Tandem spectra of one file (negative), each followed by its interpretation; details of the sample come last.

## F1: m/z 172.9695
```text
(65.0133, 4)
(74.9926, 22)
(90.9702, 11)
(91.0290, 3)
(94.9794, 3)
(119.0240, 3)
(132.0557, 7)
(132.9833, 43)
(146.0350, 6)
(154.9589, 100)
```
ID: Formula: undetermined. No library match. The spectrum may be mixed. It comes off at 19.9 min. CE 35.

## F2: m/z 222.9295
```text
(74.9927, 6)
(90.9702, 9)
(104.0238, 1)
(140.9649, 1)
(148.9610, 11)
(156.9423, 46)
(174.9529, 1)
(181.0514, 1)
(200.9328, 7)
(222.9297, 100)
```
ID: Likely inorganic or metal-containing ion. It comes off at 19.9 min. CE 35.

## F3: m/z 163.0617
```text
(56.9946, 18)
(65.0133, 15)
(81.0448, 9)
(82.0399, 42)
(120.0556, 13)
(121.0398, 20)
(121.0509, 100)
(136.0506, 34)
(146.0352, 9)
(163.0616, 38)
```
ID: Neutral losses: C2H2O to 121.0509, HNCO to 120.0556. Small ions: 121.0509 C5H5N4-, 120.0556 C6H6N3-, 82.0399 C3H4N3-, 81.0448 C4H5N2-. Formula: undetermined. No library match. It comes off at 19.9 min. CE 35.

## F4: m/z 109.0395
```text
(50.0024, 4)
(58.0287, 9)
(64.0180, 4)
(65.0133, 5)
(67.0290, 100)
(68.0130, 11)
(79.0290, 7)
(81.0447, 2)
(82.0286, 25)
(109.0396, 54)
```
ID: Neutral losses: HCN to 82.0286, C2H2O to 67.0290. Small ions: 82.0286 C4H4NO-, 79.0290 C4H3N2-, 68.0130 C3H2NO-, 67.0290 C3H3N2-. Formula: undetermined. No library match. It comes off at 20.0 min. CE 35.

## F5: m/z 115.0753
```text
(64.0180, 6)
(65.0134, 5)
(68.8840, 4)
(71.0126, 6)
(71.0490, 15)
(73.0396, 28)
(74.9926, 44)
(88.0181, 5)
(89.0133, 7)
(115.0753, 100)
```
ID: Small ions: 73.0396 C2H5N2O-, 71.0490 C4H7O-, 71.0126 C3H3O2-. Formula: undetermined. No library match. The spectrum may be mixed. It comes off at 20.0 min. CE 35.

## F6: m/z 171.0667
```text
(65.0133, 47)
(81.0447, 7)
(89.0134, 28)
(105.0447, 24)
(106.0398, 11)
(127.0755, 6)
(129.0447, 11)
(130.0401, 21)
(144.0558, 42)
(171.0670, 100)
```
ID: Neutral losses: CO2 to 127.0755. Small ions: 129.0447 C8H5N2-, 127.0755 C7H11O2-, 81.0447 C4H5N2-. Formula: undetermined. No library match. It comes off at 20.0 min. CE 35.

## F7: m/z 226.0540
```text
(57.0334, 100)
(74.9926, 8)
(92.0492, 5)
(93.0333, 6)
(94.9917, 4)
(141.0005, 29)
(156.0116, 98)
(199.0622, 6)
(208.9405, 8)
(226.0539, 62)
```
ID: Small ions: 93.0333 C6H5O-, 57.0334 C3H5O-. Formula: undetermined. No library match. It comes off at 20.0 min. CE 35.

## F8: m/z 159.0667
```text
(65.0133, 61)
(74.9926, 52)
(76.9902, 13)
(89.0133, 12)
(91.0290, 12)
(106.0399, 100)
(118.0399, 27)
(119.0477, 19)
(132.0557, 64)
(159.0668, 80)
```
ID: Small ions: 118.0399 C6H4N3-, 106.0399 C5H4N3-, 91.0290 C5H3N2-. Formula: undetermined. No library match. It comes off at 20.0 min. CE 35.

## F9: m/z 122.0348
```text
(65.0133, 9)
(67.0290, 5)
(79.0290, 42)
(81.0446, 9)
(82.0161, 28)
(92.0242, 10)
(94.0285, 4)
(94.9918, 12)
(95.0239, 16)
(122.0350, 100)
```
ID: Neutral losses: HCN to 95.0239, CH2O to 92.0242, HNCO to 79.0290. Small ions: 95.0239 C4H3N2O-, 94.0285 C5H4NO-, 92.0242 C4H2N3-, 79.0290 C4H3N2-, 67.0290 C3H3N2-. Formula: undetermined. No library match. It comes off at 20.1 min. CE 35.

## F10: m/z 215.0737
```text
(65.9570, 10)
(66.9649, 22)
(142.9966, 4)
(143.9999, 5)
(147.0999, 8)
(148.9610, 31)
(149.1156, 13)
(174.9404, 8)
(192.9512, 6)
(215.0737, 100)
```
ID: Formula: undetermined. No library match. The spectrum may be mixed. It comes off at 20.1 min. CE 35.

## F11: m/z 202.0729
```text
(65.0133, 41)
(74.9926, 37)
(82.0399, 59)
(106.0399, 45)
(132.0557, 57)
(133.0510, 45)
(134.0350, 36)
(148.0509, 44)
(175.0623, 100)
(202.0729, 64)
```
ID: Best ion formula, uncertain: C9H8N5O-. A better scan would help confirm this. It comes off at 20.1 min. CE 35.
Annotated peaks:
65.0133 C3HN2-
82.0399 C3H4N3-
106.0399 C5H4N3- loss of C4H4N2O
132.0557 C7H6N3- loss of C2H2N2O
133.0510 C6H5N4- loss of C3H3NO
134.0350 C6H4N3O- loss of C3H4N2
148.0509 C7H6N3O- loss of C2H2N2
202.0729 C9H8N5O- (precursor)

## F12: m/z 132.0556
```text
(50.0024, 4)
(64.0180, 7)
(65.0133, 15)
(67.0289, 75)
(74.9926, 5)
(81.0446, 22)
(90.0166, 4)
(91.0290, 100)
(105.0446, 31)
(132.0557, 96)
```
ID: Neutral losses: HCN to 105.0446. Small ions: 105.0446 C6H5N2-, 91.0290 C5H3N2-, 64.0180 C4H2N-. Formula: undetermined. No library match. It comes off at 20.1 min. CE 35.

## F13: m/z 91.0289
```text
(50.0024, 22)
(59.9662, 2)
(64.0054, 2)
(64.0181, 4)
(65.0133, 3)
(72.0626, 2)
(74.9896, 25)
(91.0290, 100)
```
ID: Small ions: 64.0181 C4H2N-. Formula: undetermined. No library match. The spectrum may be mixed. It comes off at 20.1 min. CE 35.

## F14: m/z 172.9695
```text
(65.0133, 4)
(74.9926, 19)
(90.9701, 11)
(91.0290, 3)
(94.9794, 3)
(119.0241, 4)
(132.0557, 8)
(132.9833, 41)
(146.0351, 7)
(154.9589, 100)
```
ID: Formula: undetermined. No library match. The spectrum may be mixed. It comes off at 20.1 min. CE 35.

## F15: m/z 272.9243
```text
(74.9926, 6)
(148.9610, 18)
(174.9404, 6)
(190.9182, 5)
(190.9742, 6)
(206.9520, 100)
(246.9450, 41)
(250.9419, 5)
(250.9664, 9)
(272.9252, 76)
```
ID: Likely inorganic or metal-containing ion. It comes off at 20.1 min. CE 35.

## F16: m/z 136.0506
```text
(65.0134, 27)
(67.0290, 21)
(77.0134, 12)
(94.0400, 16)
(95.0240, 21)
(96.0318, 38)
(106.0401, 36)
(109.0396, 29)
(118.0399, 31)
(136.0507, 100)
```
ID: Neutral losses: H2O to 118.0399, HCN to 109.0396, C2H2O to 94.0400. Small ions: 118.0399 C6H4N3-, 109.0396 C5H5N2O-, 106.0401 C5H4N3-, 95.0240 C4H3N2O-, 94.0400 C4H4N3-, 67.0290 C3H3N2-. Formula: undetermined. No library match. It comes off at 20.1 min. CE 35.

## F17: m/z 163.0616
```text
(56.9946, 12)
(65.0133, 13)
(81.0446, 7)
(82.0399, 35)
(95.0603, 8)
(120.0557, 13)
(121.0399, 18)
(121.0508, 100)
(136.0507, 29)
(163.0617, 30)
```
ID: Neutral losses: C2H2O to 121.0508, HNCO to 120.0557. Small ions: 121.0508 C5H5N4-, 120.0557 C6H6N3-, 95.0603 C5H7N2-, 82.0399 C3H4N3-, 81.0446 C4H5N2-. Formula: undetermined. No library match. It comes off at 20.1 min. CE 35.

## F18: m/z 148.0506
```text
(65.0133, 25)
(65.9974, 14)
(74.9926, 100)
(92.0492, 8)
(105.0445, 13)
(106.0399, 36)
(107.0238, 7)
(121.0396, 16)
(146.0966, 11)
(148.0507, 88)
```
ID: Neutral losses: HCN to 121.0396, C2H2O to 106.0399, HNCO to 105.0445. Small ions: 106.0399 C5H4N3-, 105.0445 C6H5N2-, 92.0492 C6H6N-. Formula: undetermined. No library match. It comes off at 20.1 min. CE 35.

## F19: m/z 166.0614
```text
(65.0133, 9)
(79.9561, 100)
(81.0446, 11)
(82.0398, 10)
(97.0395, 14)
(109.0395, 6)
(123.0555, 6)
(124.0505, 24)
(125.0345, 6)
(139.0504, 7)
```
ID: Neutral losses: C2H2O to 124.0505. Small ions: 125.0345 C5H5N2O2-, 124.0505 C5H6N3O-, 123.0555 C6H7N2O-, 109.0395 C5H5N2O-, 97.0395 C4H5N2O-, 82.0398 C3H4N3-, 81.0446 C4H5N2-. Formula: undetermined. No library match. It comes off at 20.1 min. CE 35.

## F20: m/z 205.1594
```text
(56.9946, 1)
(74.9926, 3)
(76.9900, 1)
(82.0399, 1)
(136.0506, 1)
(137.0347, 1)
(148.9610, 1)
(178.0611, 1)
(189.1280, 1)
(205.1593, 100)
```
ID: Formula: undetermined. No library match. It comes off at 20.2 min. CE 35.

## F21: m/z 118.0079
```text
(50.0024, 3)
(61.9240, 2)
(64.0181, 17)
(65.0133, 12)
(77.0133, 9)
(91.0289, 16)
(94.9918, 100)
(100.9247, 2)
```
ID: Formula: undetermined. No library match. The spectrum may be mixed. It comes off at 20.2 min. CE 35.

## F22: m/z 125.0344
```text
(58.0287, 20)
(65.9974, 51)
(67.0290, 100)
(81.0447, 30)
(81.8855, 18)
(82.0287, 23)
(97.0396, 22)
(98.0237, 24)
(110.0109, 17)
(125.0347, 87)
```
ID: Neutral losses: HCN to 98.0237, CO to 97.0396, HNCO to 82.0287, CO2 to 81.0447. Small ions: 98.0237 C4H4NO2-, 97.0396 C4H5N2O-, 82.0287 C4H4NO-, 81.0447 C4H5N2-, 67.0290 C3H3N2-, 58.0287 C2H4NO-. Formula: undetermined. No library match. It comes off at 20.2 min. CE 35.

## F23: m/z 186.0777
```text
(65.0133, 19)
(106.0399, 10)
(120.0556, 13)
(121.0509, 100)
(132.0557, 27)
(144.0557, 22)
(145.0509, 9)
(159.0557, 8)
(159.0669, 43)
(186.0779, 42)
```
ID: Small ions: 106.0399 C5H4N3-. Formula: undetermined. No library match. It comes off at 20.2 min. CE 35.

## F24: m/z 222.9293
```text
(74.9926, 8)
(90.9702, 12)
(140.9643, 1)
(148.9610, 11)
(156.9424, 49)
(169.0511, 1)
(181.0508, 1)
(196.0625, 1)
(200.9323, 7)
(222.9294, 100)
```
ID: Likely inorganic or metal-containing ion. It comes off at 20.2 min. CE 35.

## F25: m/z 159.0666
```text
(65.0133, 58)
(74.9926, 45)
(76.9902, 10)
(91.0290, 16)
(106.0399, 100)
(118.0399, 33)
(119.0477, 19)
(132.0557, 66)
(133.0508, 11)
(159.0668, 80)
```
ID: Small ions: 133.0508 C6H5N4-, 118.0399 C6H4N3-, 106.0399 C5H4N3-, 91.0290 C5H3N2-. Formula: undetermined. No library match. It comes off at 20.2 min. CE 35.

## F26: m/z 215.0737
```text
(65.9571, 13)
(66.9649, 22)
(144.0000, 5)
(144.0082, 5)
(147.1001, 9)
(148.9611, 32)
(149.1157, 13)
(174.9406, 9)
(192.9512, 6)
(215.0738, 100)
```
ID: Formula: undetermined. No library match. The spectrum may be mixed. It comes off at 20.2 min. CE 35.

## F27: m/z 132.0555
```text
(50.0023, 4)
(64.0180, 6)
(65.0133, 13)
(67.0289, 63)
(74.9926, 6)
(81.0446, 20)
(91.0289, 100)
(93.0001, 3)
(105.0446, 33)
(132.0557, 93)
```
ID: Neutral losses: HCN to 105.0446. Small ions: 105.0446 C6H5N2-, 91.0289 C5H3N2-. Formula: undetermined. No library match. It comes off at 20.3 min. CE 35.

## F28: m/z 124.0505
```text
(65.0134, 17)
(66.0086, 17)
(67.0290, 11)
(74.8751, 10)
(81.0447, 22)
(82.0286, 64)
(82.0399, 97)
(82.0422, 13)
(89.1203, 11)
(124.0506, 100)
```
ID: C5H6N3O-; most likely C5H7N3O as [M-H]-. No structure assigned. It comes off at 20.3 min. CE 35.
Candidates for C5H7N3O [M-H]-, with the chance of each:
0.10 2-amino-4-hydroxy-6-methylpyrimidine, Cc1cc(O)nc(N)n1
0.03 3-(1H-1,2,4-triazol-5-yl)prop-1-en-2-ol, C=C(O)Cc1ncn[nH]1
0.87 none of these
Annotated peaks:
65.0134 C3HN2- loss of C2H5NO
67.0290 C3H3N2- loss of C2H3NO
81.0447 C4H5N2- loss of HNCO
82.0286 C4H4NO- loss of CH2N2
82.0399 C3H4N3- loss of C2H2O
124.0506 C5H6N3O- (precursor)

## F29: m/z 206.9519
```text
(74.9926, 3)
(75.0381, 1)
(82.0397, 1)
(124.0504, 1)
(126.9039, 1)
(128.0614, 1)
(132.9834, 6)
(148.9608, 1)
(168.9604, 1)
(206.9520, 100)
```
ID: Formula: undetermined. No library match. It comes off at 20.3 min. CE 35.

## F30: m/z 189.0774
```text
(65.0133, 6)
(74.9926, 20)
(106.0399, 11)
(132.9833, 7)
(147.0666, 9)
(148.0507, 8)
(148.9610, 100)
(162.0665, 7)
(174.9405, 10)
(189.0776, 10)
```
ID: Small ions: 106.0399 C5H4N3-. Formula: undetermined. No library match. It comes off at 20.3 min. CE 35.

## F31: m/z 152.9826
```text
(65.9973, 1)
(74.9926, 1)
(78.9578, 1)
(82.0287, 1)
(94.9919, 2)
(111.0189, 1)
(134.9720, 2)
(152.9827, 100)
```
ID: Best ion formula, uncertain: C6HO5-. May be an in-source fragment. It comes off at 20.3 min. CE 35.

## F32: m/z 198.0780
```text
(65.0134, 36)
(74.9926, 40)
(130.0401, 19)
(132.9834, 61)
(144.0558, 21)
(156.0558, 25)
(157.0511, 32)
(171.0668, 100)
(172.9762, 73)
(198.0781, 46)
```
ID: Formula: undetermined. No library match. It comes off at 20.3 min. CE 35.

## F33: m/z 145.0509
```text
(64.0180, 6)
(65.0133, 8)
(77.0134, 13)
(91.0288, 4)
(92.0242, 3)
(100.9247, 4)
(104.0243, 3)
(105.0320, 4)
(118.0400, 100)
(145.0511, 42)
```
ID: C7H5N4-; most likely C7H6N4 as [M-H]-. No structure assigned. It comes off at 20.3 min. CE 35.
Annotated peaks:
64.0180 C4H2N- loss of C3H3N3
65.0133 C3HN2- loss of C4H4N2
77.0134 C4HN2- loss of C3H4N2
118.0400 C6H4N3- loss of HCN
145.0511 C7H5N4- (precursor)

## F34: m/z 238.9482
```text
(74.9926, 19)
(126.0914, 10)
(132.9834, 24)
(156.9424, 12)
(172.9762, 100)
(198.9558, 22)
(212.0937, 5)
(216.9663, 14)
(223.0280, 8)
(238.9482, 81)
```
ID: Likely inorganic or metal-containing ion. It comes off at 20.3 min. CE 35.

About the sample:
Mass spectrometer: Q Exactive
This injection: method: HILIC negative mode DDA; run type: standard; material: standard mix of compounds in water; sample source: Standards; chromatography: HILIC; SeQuant ZIC- pHILIC (150 x 2.1mm,5um)
Project: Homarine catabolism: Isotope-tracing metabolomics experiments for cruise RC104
